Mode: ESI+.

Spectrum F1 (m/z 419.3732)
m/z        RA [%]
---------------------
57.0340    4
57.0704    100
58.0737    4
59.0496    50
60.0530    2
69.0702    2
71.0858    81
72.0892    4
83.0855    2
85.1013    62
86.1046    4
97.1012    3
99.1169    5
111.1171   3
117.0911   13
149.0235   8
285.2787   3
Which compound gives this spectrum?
[M+H]+ of C24H50O5; a weak lead is CCCCCCCCCCCCOCC(C)OCC(C)OCC(C)OCC(C)O or something close to it. Confidence 0.55. Eluted at 8.1 min.
Peak assignments: 57.0704 = C4H9+; 59.0496 = C3H7O+; 71.0858 = C5H11+; 85.1013 = C6H13+; 99.1169 = C7H15+; 117.0911 = C6H13O2+
Chance of each structure for C24H50O5 [M+H]+: CCCCCCCCCCCCOCC(C)OCC(C)OCC(C)OCC(C)O, p=0.55; 2-[2-[2-(2-dodecoxypropoxy)propoxy]propoxy]propan-1-ol, CCCCCCCCCCCCOC(C)COC(C)COC(C)COC(C)CO, p=0.20; not listed, p=0.25

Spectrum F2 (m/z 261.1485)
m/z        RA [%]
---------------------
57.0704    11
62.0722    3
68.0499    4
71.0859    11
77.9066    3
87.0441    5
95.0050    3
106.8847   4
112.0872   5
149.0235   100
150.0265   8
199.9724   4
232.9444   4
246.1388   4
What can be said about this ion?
Tentative composition C16H21O3+. The call may need more than this one scan. Confidence 0.84. Eluted at 8.2 min.
Peak assignments: 57.0704 = C4H9+; 71.0859 = C5H11+; 87.0441 = C4H7O2+; 149.0235 = C8H5O3+
Chance of each structure for C16H20O3 [M+H]+: Lahorenoic acid A, CC(=O)C=Cc1ccccc1CCCCCC(=O)O, p=0.07; 6-(2-phenylethyl)-6-propyloxane-2,4-dione, CCCC1(CCc2ccccc2)CC(=O)CC(=O)O1, p=0.04; not listed, p=0.89

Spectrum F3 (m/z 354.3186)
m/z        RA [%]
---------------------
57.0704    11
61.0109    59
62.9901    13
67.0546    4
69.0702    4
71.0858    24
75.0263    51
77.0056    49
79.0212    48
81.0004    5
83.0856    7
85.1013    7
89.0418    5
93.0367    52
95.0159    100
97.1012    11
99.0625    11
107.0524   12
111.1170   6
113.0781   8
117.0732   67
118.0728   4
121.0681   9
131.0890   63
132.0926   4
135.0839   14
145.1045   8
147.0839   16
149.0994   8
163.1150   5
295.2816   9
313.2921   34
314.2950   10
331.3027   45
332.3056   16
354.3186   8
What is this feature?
Small ions: 111.1170 C8H15+, 97.1012 C7H13+, 85.1013 C6H13+, 83.0856 C6H11+, 71.0858 C5H11+, 57.0704 C4H9+. Eluted at 8.3 min.

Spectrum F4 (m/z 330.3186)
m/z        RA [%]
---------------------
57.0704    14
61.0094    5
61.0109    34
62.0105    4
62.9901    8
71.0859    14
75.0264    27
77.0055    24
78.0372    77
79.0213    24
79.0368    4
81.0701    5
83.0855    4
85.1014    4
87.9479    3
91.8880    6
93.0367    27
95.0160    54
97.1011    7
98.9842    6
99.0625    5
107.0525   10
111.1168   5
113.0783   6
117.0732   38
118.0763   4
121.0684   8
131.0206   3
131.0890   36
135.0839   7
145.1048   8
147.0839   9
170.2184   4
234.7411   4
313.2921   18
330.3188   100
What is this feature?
Losses from the precursor: NH3 to 313.2921. Small ions: 111.1168 C8H15+, 97.1011 C7H13+, 85.1014 C6H13+, 81.0701 C6H9+, 71.0859 C5H11+, 57.0704 C4H9+. Eluted at 8.4 min.

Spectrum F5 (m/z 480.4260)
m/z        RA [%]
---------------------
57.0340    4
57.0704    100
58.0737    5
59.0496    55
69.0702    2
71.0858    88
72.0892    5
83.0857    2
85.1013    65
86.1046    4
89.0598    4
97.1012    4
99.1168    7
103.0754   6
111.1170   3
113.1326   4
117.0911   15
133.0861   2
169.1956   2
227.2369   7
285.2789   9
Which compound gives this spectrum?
Ion C26H58NO6+, likely [M+NH4]+ of C26H54O6; structure open. Confidence 0.90. Eluted at 8.1 min.
Peak assignments: 57.0340 = C3H5O+; 57.0704 = C4H9+; 59.0496 = C3H7O+; 71.0858 = C5H11+; 85.1013 = C6H13+; 99.1168 = C7H15+; 103.0754 = C5H11O2+; 117.0911 = C6H13O2+; 227.2369 = C15H31O+
Chance of each structure for C26H54O6 [M+NH4]+: CCCCCCCCCCCCOCC(C)OCC(C)OCC(C)OCC(C)OCCO (in silico), p=0.06; CCCCCCCCCCCOCC(C)OCC(C)OCC(C)OCC(C)OCC(C)O (in silico), p=0.05; not listed, p=0.89

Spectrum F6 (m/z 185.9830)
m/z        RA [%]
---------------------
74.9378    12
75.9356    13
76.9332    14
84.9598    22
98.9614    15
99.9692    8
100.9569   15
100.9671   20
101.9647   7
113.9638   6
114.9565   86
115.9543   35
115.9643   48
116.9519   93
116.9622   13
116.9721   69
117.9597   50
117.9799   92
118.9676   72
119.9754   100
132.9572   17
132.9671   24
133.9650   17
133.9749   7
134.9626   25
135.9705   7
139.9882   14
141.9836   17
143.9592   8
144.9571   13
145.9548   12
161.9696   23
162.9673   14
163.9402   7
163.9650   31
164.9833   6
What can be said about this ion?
Reads as inorganic or metal-containing ion. Confidence 0.80. Eluted at 8.8 min.

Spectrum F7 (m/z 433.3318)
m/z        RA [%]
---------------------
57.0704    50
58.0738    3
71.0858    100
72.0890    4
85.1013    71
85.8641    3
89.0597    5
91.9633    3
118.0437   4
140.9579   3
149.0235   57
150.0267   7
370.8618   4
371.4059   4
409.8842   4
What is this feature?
Ion C27H45O4+, likely [M+H]+ of C27H44O4; structure open. Likely class: Benzene and substituted derivatives. Confidence 0.91. Eluted at 8.5 min.
Peak assignments: 57.0704 = C4H9+; 71.0858 = C5H11+; 85.1013 = C6H13+; 149.0235 = C8H5O3+
Chance of each structure for C27H44O4 [M+H]+: CC(C)CCCCCCCOC(=O)c1ccccc1C(=O)OCCCCCCC(C)C, p=0.14; 2-O-decyl 1-O-nonyl benzene-1,2-dicarboxylate, CCCCCCCCCCOC(=O)c1ccccc1C(=O)OCCCCCCCCC, p=0.09; not listed, p=0.77

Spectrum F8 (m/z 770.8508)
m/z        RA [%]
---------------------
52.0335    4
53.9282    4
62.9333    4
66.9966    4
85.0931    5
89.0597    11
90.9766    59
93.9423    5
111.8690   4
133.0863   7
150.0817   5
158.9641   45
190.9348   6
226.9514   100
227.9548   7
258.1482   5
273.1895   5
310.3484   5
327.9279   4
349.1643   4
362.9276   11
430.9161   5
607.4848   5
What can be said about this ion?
Small ions: 133.0863 C6H13O3+, 89.0597 C4H9O2+. Eluted at 8.7 min.

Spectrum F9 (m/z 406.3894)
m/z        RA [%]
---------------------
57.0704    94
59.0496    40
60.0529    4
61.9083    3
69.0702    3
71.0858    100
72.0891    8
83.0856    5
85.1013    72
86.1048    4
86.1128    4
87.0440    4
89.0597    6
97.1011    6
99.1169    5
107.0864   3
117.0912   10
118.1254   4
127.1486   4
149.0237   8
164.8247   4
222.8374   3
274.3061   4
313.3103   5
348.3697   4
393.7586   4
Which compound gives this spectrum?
[M+NH4]+ of C23H48O4; a weak lead is CCCCCCCCCCCCCCOCC(C)OCC(C)OCC(C)O or something close to it. Confidence 0.51. Eluted at 8.4 min.
Peak assignments: 57.0704 = C4H9+; 59.0496 = C3H7O+; 71.0858 = C5H11+; 83.0856 = C6H11+; 85.1013 = C6H13+; 87.0440 = C4H7O2+; 97.1011 = C7H13+; 99.1169 = C7H15+; 117.0912 = C6H13O2+; 313.3103 = C20H41O2+
Chance of each structure for C23H48O4 [M+NH4]+: CCCCCCCCCCCCCCOCC(C)OCC(C)OCC(C)O, p=0.30; 2-[2-(2-tetradecoxypropoxy)propoxy]propan-1-ol, CCCCCCCCCCCCCCOC(C)COC(C)COC(C)CO, p=0.04; not listed, p=0.66

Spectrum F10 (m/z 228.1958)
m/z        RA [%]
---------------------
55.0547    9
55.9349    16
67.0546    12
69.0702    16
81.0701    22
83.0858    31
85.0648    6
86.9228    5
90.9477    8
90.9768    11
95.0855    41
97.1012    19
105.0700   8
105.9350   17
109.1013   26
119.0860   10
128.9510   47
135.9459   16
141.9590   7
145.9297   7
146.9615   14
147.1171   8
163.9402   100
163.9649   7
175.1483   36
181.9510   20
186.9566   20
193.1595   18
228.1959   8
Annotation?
Ion formula C13H26NO2+; adduct and structure open. Eluted at 9.6 min.

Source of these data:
Acquired on: Q Exactive
Study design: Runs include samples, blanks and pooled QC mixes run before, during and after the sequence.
Sample metadata: run type: blank
Study: Laboratory UC Berkeley Metabolomics
Keywords: metabolomics, LC/MS
